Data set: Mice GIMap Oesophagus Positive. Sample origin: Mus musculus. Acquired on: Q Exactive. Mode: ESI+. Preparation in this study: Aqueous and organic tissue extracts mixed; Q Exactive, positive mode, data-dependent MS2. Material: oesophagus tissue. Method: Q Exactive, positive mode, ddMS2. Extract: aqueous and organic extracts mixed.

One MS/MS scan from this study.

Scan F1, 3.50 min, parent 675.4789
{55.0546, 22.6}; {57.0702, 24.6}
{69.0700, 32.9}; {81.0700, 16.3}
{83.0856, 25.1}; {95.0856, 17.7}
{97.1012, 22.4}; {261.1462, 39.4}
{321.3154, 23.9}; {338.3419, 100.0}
Low-mass fragments fit 97.1012 C7H13+, 95.0856 C7H11+, 83.0856 C6H11+, 81.0700 C6H9+, 69.0700 C5H9+, 57.0702 C4H9+, 55.0546 C4H7+. No confident formula. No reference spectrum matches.
